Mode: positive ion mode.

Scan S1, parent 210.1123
81.0701 1 C6H9+
93.0699 1 C7H9+
95.0855 2 C7H11+
105.0335 18 C7H5O+
107.0855 2 C8H11+
109.1012 5 C8H13+
119.0855 2 C9H11+ loss of C2H5NO3
121.1012 1 C9H13+ loss of C2H3NO3
133.1010 2 C10H13+ loss of CH3NO3
135.1168 4 C10H15+ loss of CHNO3
136.0757 13 C8H10NO+ loss of C3H6O2
149.0598 32 C9H9O2+ loss of C2H7NO
150.0913 2 C9H12NO+ loss of C2H4O2
151.0991 2
151.1119 2 C10H15O+ loss of CHNO2
175.1482 1
195.0889 3 C10H13NO3+•
210.1125 100 C11H16NO3+ precursor
ID: Ion C11H16NO3+, likely [M+H]+ of C11H15NO3; structure open. This scan alone may not settle the call. (p = 0.85). tR 3.8 min.

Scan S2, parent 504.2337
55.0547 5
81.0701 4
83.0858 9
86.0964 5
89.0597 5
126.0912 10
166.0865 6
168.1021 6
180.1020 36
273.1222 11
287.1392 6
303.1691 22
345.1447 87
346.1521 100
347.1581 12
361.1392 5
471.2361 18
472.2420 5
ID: Ranked ion formulas (unconfirmed): C25H34N3O8+ (100% of fragment height). Small ions: 89.0597 C4H9O2+, 86.0964 C5H12N+, 83.0858 C6H11+, 55.0547 C4H7+. tR 4.0 min.

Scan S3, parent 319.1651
81.0701 11 C6H9+
95.0854 11 C7H11+
108.0810 11 C7H10N+
123.0803 13 C8H11O+
124.0757 10 C7H10NO+
136.0757 9 C8H10NO+
148.0757 76 C9H10NO+
150.0912 16 C9H12NO+
166.0863 100 C9H12NO2+
168.1019 17 C9H14NO2+
194.0812 31 C10H12NO3+
194.1176 13 C11H16NO2+
231.1497 17 C14H19N2O+ loss of C3H4O3
237.1640 9
273.1593 33 C16H21N2O2+ loss of CH2O2
283.1692 12
301.1506 17
301.1854 8
ID: Ion C17H23N2O4+, likely [M+H]+ of C17H22N2O4; structure open. (p = 0.77). tR 3.5 min.

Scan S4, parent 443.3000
55.0548 37 C4H7+
59.0496 53 C3H7O+
71.0493 37 C4H7O+
81.0700 100 C6H9+
83.0856 47 C6H11+
85.0649 36 C5H9O+
93.0698 45 C7H9+
95.0855 71 C7H11+
99.0804 67 C6H11O+
107.0855 63 C8H11+
109.1014 50 C8H13+
119.0854 36 C9H11+
121.1012 41 C9H13+
126.0915 42
133.1009 45 C10H13+
149.0597 81 C9H9O2+
149.0960 51 C10H13O+
166.0859 39
ID: Tentative composition C24H43O7+. (p = 0.61). tR 4.6 min.

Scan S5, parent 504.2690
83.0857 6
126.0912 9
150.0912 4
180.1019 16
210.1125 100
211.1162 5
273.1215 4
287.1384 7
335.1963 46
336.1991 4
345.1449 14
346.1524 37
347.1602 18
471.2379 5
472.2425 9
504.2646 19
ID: Ranked ion formulas (unconfirmed): C26H38N3O7+ (97% of fragment height). Small ions: 83.0857 C6H11+. tR 3.9 min.

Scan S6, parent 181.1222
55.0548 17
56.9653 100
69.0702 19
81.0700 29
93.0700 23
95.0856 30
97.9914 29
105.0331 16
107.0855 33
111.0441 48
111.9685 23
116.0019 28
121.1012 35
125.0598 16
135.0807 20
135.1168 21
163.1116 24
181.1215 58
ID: Neutral losses: H2O to 163.1116, CH2O2 to 135.1168, C2H6O to 135.0807, C2H4O2 to 121.1012. Small ions: 135.1168 C10H15+, 135.0807 C9H11O+, 125.0598 C7H9O2+, 121.1012 C9H13+, 107.0855 C8H11+, 95.0856 C7H11+, 93.0700 C7H9+, 81.0700 C6H9+, 69.0702 C5H9+, 55.0548 C4H7+. tR 4.5 min.

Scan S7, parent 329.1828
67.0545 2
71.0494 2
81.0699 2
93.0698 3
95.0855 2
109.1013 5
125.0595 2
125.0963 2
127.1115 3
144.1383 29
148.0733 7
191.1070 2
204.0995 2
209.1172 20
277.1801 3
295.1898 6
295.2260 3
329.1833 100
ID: Small ions: 125.0963 C8H13O+, 109.1013 C8H13+, 95.0855 C7H11+, 93.0698 C7H9+, 81.0699 C6H9+, 71.0494 C4H7O+, 67.0545 C5H7+. tR 4.1 min.

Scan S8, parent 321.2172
55.0547 3
83.0857 6 C6H11+
126.0914 7 C7H12NO+
136.1121 33 C9H14N+
178.1227 9 C11H16NO+
196.1332 100 C11H18NO2+
197.1367 6
261.1960 15 C16H25N2O+ loss of C2H4O2
321.2176 9 C18H29N2O3+ precursor
ID: Tentative composition C18H29N2O3+. (p = 0.81). tR 4.3 min.

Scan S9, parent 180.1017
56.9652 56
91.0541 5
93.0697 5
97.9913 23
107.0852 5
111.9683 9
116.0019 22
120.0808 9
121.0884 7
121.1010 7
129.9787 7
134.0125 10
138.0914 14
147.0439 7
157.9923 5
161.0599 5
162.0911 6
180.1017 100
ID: The ion is C10H14NO2+. tR 4.0 min.

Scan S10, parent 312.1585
67.0545 14 C5H7+
81.0701 17 C6H9+
93.0699 21 C7H9+
95.0856 20 C7H11+
97.1013 11 C7H13+
107.0492 26 C7H7O+
107.0854 16 C8H11+
109.1012 18 C8H13+
121.0648 100 C8H9O+
121.1011 11 C9H13+
125.0960 14 C8H13O+
147.0805 37 C10H11O+
148.0756 27 C9H10NO+
149.0598 47 C9H9O2+
164.1070 57 C10H14NO+
275.2003 13
293.2105 12
312.1584 34 C19H22NO3+ precursor
ID: Ion C19H22NO3+, likely [M+H]+ of C19H21NO3; structure open. (p = 0.90). tR 4.4 min.

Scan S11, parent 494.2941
55.0547 5 C4H7+
83.0855 5 C6H11+
95.0854 5 C7H11+
97.1011 5 C7H13+
107.0854 4 C8H11+
121.1010 4 C9H13+
125.0961 8 C8H13O+
126.0912 5 C7H12NO+
149.0959 6 C10H13O+
180.1016 6 C10H14NO2+
189.1115 4 C9H17O4+
227.1272 5 C12H19O4+
291.1106 5
338.1223 6
396.3266 18 C27H42NO+ loss of H2O4S
414.3369 100 C27H44NO2+ loss of SO3
415.3395 11
494.2918 40 C27H44NO5S+ precursor
ID: Tentative composition C27H44NO5S+. (p = 0.79). tR 4.1 min.

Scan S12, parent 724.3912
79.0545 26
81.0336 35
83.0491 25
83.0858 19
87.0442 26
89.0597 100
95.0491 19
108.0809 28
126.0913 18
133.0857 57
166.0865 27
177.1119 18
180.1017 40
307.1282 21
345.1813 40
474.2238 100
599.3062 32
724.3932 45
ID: Small ions: 108.0809 C7H10N+, 89.0597 C4H9O2+, 87.0442 C4H7O2+, 83.0858 C6H11+, 81.0336 C5H5O+, 79.0545 C6H7+. Often a marker: 89.0597 (polyethylene glycol unit); isomers are possible. tR 3.8 min.

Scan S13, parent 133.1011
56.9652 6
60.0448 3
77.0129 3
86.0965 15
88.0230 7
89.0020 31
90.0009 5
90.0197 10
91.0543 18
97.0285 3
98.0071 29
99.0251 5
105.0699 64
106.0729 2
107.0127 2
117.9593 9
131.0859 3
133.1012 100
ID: Neutral losses: C2H4 to 105.0699, C3H6 to 91.0543. Small ions: 105.0699 C8H9+, 91.0543 C7H7+. Often a marker: 91.0543 (benzyl or tropylium); isomers are possible. tR 4.0 min.

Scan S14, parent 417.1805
55.0547 11 C4H7+
70.0654 8 C4H8N+
83.0856 16 C6H11+
86.0964 12 C5H12N+
95.0854 8 C7H11+
99.0441 8 C5H7O2+
107.0491 100 C7H7O+
126.0912 25 C7H12NO+
130.0651 49 C9H8N+
163.0753 11 C10H11O2+
167.0708 19 C9H11O3+
180.1016 18 C10H14NO2+
188.0706 77 C11H10NO2+
234.0913 9 C16H12NO+
273.1299 10
292.1198 11 C18H16N2O2+•
294.1120 78 C18H16NO3+
400.1567 13
ID: Ion C25H25N2O4+, likely [M+H]+ of C25H24N2O4; structure open. (p = 0.75). tR 3.6 min.

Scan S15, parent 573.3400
55.0546 7 C4H7+
71.0495 15 C4H7O+
81.0699 14 C6H9+
83.0857 17 C6H11+
93.0699 9 C7H9+
99.0443 8 C5H7O2+
109.0649 7 C7H9O+
125.0954 13 C8H13O+
126.0914 16 C7H12NO+
133.1012 7 C10H13+
137.0961 8 C9H13O+
148.0733 58 C7H11NNaO+
180.1017 9 C10H14NO2+
202.0840 16 C10H13NNaO2+
323.1722 69
404.2658 8 C24H35N3NaO+
448.2570 100
573.3447 79 C32H46N4NaO4+ precursor
ID: Tentative composition C32H46N4NaO4+. (p = 0.59). tR 4.4 min.
Candidates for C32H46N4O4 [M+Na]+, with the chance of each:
  COC1CN(C)C(=O)c2cc(NC(=O)NC3CCCCC3)ccc2OCC(C)N(CCc2ccccc2)CC1C 0.46
  not listed 0.54

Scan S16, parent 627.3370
124.0758 81 C7H10NO+
126.0912 30 C7H12NO+
138.0914 14 C8H12NO+
150.0915 16 C9H12NO+
164.0706 79 C9H10NO2+
166.0864 69 C9H12NO2+
168.1019 31 C9H14NO2+
180.1019 75 C10H14NO2+
182.0812 81 C9H12NO3+
184.0970 59 C9H14NO3+
289.1540 15 C16H21N2O3+
301.1534 13 C17H21N2O3+
303.1695 100 C17H23N2O3+
307.1636 36 C16H23N2O4+
321.1798 24 C17H25N2O4+
377.1712 16 C19H25N2O6+
484.2465 16
502.2542 24 C26H36N3O7+
ID: Tentative composition C33H47N4O8+. Another ion of the same compound would help confirm this. (p = 0.78). tR 4.1 min.

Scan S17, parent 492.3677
70.0653 3
86.0965 6 C5H12N+
87.0440 4 C4H7O2+
89.0597 22
100.0757 4
120.0809 5 C8H10N+
126.0914 4 C7H12NO+
128.0706 24 C6H10NO2+
133.0859 11
140.0681 4
180.1017 10 C10H14NO2+
474.3578 100 C29H48NO4+ loss of H2O
475.3617 18
ID: Tentative composition C29H50NO5+. (p = 0.82). tR 3.7 min.

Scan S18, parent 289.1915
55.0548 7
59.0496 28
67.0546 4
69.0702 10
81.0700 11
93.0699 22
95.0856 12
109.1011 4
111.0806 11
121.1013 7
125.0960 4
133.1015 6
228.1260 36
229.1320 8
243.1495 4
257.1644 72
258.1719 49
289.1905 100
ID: Ranked ion formulas (unconfirmed): C17H25N2O2+ (90% of fragment height). Top candidate: [M+H]+ of C17H24N2O2. If C17H25N2O2+: fragment formulas: 257.1644 C16H21N2O+, 243.1495 C15H19N2O+, 133.1015 C10H13+, 125.0960 C8H13O+, 121.1013 C9H13+, 111.0806 C7H11O+, 109.1011 C8H13+, 95.0856 C7H11+, 93.0699 C7H9+, 81.0700 C6H9+, 69.0702 C5H9+, 67.0546 C5H7+, 59.0496 C3H7O+, 55.0548 C4H7+. tR 4.6 min.

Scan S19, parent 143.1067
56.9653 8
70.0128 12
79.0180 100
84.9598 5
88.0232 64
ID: Tentative composition C8H15O2+. The call may need more than this one scan. Much of the strong signal is not assigned to this ion. tR 4.2 min.

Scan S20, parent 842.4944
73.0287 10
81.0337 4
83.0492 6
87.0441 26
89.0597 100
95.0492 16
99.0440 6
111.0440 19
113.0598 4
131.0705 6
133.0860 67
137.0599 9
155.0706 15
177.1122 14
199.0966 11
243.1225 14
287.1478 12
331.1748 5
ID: Small ions: 155.0706 C8H11O3+, 131.0705 C6H11O3+, 89.0597 C4H9O2+, 87.0441 C4H7O2+, 83.0492 C5H7O+, 73.0287 C3H5O2+. Often a marker: 89.0597 (polyethylene glycol unit); isomers are possible. tR 3.1 min.

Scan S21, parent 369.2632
55.0547 24 C4H7+
67.0546 22 C5H7+
81.0701 31 C6H9+
83.0856 21 C6H11+
91.0542 22 C7H7+
93.0699 23 C7H9+
95.0855 37 C7H11+
101.0595 22 C5H9O2+
107.0854 27 C8H11+
109.1011 30 C8H13+
121.1012 22 C9H13+
125.0961 22 C8H13O+
133.1013 20 C10H13+
145.0288 36 C9H5O2+
151.1117 23 C10H15O+
161.0594 29 C10H9O2+
177.0548 100 C10H9O3+
285.1116 29
ID: Tentative composition C21H37O5+. (p = 0.82). tR 4.2 min.

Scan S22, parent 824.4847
69.0338 10 C4H5O+
73.0286 4
79.0545 4
81.0335 6 C5H5O+
83.0491 6 C5H7O+
87.0441 33 C4H7O2+
89.0597 100 C4H9O2+
95.0492 5 C6H7O+
99.0440 20 C5H7O2+
111.0440 12 C6H7O2+
113.0596 4
125.0596 7 C7H9O2+
129.0548 4
131.0704 5 C6H11O3+
133.0859 53 C6H13O3+
155.0702 17 C8H11O3+
173.0806 5 C8H13O4+
177.1120 11 C8H17O4+
ID: Tentative composition C36H74NO19+. (p = 0.59). tR 3.3 min.
Candidates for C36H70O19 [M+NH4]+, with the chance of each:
  OCCOCCOCCOCCOCCOCCOCCOCCOC1COC2C(OCCOCCOCCOCCOCCOCCOCCO)COC12 (in silico) 0.09
  OCCOCCOCCOCCOCCOCCOCCOCCOCCOC1COC2C(OCCOCCOCCOCCOCCOCCO)COC12 (in silico) 0.03
  not listed 0.88

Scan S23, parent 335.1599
55.0547 4
83.0856 7 C6H11+
126.0913 11 C7H12NO+
136.0753 5 C8H10NO+
210.1125 100 C11H16NO3+
211.1161 5
229.1344 3
243.1128 10 C14H15N2O2+ loss of C3H8O3
257.1283 27 C15H17N2O2+ loss of C2H6O3
285.1229 52 C16H17N2O3+ loss of CH6O2
286.1265 3
289.1797 4
302.1605 4
303.1333 24 C16H19N2O4+ loss of CH4O
317.1750 3
ID: Tentative composition C17H23N2O5+. The call may need more than this one scan. (p = 0.73). tR 3.6 min.

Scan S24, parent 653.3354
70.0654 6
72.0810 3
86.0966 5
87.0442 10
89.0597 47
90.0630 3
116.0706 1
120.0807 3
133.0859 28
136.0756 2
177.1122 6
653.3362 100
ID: Small ions: 120.0807 C8H10N+, 89.0597 C4H9O2+, 87.0442 C4H7O2+, 86.0966 C5H12N+, 72.0810 C4H10N+, 70.0654 C4H8N+. Often a marker: 89.0597 (polyethylene glycol unit); isomers are possible. tR 3.0 min.

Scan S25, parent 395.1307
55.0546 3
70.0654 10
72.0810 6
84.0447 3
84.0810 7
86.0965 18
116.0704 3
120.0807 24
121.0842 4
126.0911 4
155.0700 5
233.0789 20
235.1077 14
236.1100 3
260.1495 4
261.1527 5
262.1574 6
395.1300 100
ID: Neutral losses: C6H10O5 to 233.0789. Small ions: 120.0807 C8H10N+, 116.0704 C5H10NO2+, 86.0965 C5H12N+, 84.0810 C5H10N+, 84.0447 C4H6NO+, 72.0810 C4H10N+, 70.0654 C4H8N+, 55.0546 C4H7+. Often a marker: 120.0807 (phenylalanine immonium), 86.0965 (leucine or isoleucine immonium), 84.0810 (lysine or pipecolate immonium); isomers are possible. tR 3.0 min.

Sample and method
Organism: Homo sapiens
Instrument: Q Exactive
Study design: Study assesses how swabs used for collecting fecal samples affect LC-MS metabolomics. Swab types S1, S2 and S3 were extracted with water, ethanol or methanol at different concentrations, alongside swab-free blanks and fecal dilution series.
Sample: material: feces; dose: 10 mg feces; method: C18 RP-UHPLC Q Exactive positive
Project: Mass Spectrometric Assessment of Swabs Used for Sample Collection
